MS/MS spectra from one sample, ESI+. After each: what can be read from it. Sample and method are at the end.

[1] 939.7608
over 30%	69.069 [C5H9+] / 83.085 [C6H11+] / 97.101 [C7H13+] / 55.054 [C4H7+] / 95.085 [C7H11+] / 67.054 [C5H7+] / 135.118 / 109.102 [C8H13+]
10 to 30%	107.084 / 57.069 [C4H9+] / 321.242 [C20H33O3+] / 641.509 / 81.068 / 133.101 [C10H13+] / 93.069 [C7H9+] / 79.052 / 322.236 / 123.114 / 57.032 [C3H5O+] / 105.069 / 85.064 [C5H9O+] / 149.133 [C11H17+] / 71.085 [C5H11+] / 657.502 / 59.046 / 121.098 / 119.085 [C9H11+] / 199.142 / 163.146 / 305.357 / 642.497 / 111.080 [C7H11O+] / 111.112 / 179.141 / 868.834
up to 10%	136.114
Result: C57H104NaO8+; most likely C57H104O8 as [M+Na]+. No structure assigned. This scan alone may not settle the call. Eluted at 204 s.

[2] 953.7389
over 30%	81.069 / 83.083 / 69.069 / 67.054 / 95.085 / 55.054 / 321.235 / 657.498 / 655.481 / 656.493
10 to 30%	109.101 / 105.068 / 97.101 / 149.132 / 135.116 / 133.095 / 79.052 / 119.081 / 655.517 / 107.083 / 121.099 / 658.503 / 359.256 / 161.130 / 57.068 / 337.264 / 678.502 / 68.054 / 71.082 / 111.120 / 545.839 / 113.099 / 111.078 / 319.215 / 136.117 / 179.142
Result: By mass alone: 97.101 C7H13+, 69.069 C5H9+, 57.068 C4H9+, 55.054 C4H7+. Formula: undetermined. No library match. Eluted at 211 s.

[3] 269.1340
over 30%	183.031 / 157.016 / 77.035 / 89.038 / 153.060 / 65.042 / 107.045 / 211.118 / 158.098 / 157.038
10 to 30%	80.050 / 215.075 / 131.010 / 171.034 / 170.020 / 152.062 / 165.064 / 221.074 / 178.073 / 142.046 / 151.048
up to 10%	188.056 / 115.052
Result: By mass alone: 89.038 C7H5+, 80.050 C5H6N+. Formula: undetermined. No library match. Eluted at 91 s.

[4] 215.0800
over 30%	77.037 [C6H5+] / 51.022 [C4H3+] / 53.038 [C4H5+]
10 to 30%	78.033 [C5H4N+] / 89.035 [C2H5N2O2+] / 75.022 / 63.022 [C5H3+] / 104.049 [C7H6N+] / 52.019 [C3H2N+] / 53.003 [C3HO+]
up to 10%	52.026 / 79.032 / 102.032 [C7H4N+] / 129.039 / 102.047 / 146.095 / 56.962 / 88.013 / 91.039 / 64.017 [C4H2N+] / 67.028 [C3H3N2+] / 131.057 / 76.028 / 105.041 / 62.003 / 103.037 / 127.050
Result: Ion formula probably C12H11N2O2+. Eluted at 101 s.

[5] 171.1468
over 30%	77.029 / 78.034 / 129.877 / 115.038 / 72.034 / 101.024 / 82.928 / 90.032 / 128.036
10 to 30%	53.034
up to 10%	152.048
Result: Ion formula probably C9H19N2O+. This scan alone may not settle the call. Some main peaks are unassigned, so the spectrum may be mixed. Eluted at 92 s.

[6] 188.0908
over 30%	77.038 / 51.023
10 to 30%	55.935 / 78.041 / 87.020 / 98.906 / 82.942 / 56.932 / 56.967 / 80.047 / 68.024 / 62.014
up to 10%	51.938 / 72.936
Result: By mass alone: 51.023 C4H3+. Formula candidates: C8H14NO4+, score 0.20. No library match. Eluted at 57 s.

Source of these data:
Sample origin: Antarctic bacteria
Acquired on: Agilent QTOF
Sample metadata: medium: ES
Study: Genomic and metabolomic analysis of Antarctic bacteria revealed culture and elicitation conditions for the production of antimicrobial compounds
